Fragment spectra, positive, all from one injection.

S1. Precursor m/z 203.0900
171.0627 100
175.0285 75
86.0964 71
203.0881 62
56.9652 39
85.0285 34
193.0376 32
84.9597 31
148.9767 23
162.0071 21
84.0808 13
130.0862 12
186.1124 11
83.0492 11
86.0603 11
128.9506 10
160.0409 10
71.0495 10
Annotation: Small ions: 130.0862 C6H12NO2+, 86.0603 C4H8NO+, 85.0285 C4H5O2+, 84.0808 C5H10N+, 83.0492 C5H7O+, 71.0495 C4H7O+. Eluted at 26 s.

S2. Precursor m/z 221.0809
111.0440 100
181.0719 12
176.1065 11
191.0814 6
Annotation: Tentative composition C12H13O4+. Possibly formed in the source. Eluted at 36 s.
Annotated peaks: 111.0440 C6H7O2+

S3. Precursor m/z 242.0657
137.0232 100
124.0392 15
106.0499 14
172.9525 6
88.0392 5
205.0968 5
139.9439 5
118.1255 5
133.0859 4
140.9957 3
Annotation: [M+H]+ of C10H11NO6; best candidate, uncertain: N-(2,3-Dihydroxybenzoyl)-serine, O=C(NC(CO)C(=O)O)c1cccc(O)c1O. Likely class: Carboxylic acids and derivatives. Eluted at 49 s.
Annotated peaks: 88.0392 C3H6NO2+ | 106.0499 C3H8NO3+ | 124.0392 C6H6NO2+ | 137.0232 C7H5O3+
Chance of each structure for C10H11NO6 [M+H]+: N-(2,3-Dihydroxybenzoyl)-serine, O=C(NC(CO)C(=O)O)c1cccc(O)c1O 0.51 | 2-[(2,4-dihydroxybenzoyl)amino]-3-hydroxypropanoic acid, O=C(NC(CO)C(=O)O)c1ccc(O)cc1O 0.14 | 2-[(2,6-dihydroxybenzoyl)amino]-3-hydroxypropanoic acid, O=C(NC(CO)C(=O)O)c1c(O)cccc1O 0.07 | other 0.28

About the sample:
Species: Homo sapiens
Instrument: Q Exactive
Preparation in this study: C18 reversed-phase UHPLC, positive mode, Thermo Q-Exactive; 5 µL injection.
Sample metadata: method: C18 reversed-phase, positive mode, Q Exactive; time: 19:00
Title: SEED - - part 1 Jan 2018
